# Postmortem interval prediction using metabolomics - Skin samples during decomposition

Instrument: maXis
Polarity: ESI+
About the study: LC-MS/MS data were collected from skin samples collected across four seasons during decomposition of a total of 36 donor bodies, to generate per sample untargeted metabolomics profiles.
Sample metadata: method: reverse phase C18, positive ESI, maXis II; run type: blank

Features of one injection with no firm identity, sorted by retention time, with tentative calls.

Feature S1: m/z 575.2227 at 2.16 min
234.0818/133
243.0711/71 C7H15O9+
261.0563/77
261.1117/274
337.1030/690 C18H18NaO5+
338.1119/117
365.0541/121
365.1344/1000 C20H22NaO5+
366.1357/152
367.1301/161 C23H20NaO3+
Call: C31H36NaO9+; most likely C31H36O9 as [M+Na]+. No structure assigned.

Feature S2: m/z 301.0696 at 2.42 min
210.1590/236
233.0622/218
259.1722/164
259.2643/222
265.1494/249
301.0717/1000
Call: Tentative composition C16H13O6+.

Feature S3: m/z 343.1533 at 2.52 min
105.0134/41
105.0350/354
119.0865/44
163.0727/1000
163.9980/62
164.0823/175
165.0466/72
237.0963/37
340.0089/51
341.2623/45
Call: Composition C20H23O5+; not identified further. This scan alone may not settle the call. Some main peaks are unassigned, so the spectrum may be mixed.

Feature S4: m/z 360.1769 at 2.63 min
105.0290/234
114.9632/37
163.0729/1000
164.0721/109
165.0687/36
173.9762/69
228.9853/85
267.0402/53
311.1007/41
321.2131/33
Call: Composition C20H26NO5+; not identified further. This scan alone may not settle the call. Some main peaks are unassigned, so the spectrum may be mixed.

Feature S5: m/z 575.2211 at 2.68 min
233.0782/127 C11H14NaO4+
261.1031/309
262.1090/83
337.1045/845
338.1138/246
339.0892/54 C19H15O6+
365.0254/64
365.1323/1000 C20H22NaO5+
366.0745/75
366.1319/230
Call: C31H36NaO9+; most likely C31H36O9 as [M+Na]+. No structure assigned.

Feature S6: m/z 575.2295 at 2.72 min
233.0706/83
261.1141/394 C15H17O4+
262.0800/54
262.1036/74
337.1077/780
338.1138/107
357.2305/58
365.0361/71
365.1374/1000
366.1387/222
Call: C31H36NaO9+; most likely C31H36O9 as [M+Na]+. No structure assigned.

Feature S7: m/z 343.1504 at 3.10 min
105.0002/48
105.0340/273 C7H5O+
163.0191/50
163.0744/1000 C10H11O2+ loss of C10H12O3
164.0788/113
177.0963/37
217.0595/33
283.0239/31
341.0782/32
Call: [M+H]+ of C20H22O5; best candidate, uncertain: Di(propylene glycol) dibenzoate, CC(COCC(C)OC(=O)c1ccccc1)OC(=O)c1ccccc1. This scan alone may not settle the call.
Chance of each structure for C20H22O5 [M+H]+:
  Di(propylene glycol) dibenzoate, CC(COCC(C)OC(=O)c1ccccc1)OC(=O)c1ccccc1 (0.59)
  3-(2-benzoyloxypropoxy)propyl benzoate, CC(COCCCOC(=O)c1ccccc1)OC(=O)c1ccccc1 (0.04)
  2-(2-benzoyloxypropoxy)propyl benzoate, CC(COC(=O)c1ccccc1)OCC(C)OC(=O)c1ccccc1 (0.03)
  none of these (0.34)

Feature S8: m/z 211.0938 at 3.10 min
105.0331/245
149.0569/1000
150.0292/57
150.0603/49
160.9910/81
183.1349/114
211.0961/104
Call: Tentative composition C11H15O4+. This scan alone may not settle the call. Some main peaks are unassigned, so the spectrum may be mixed.
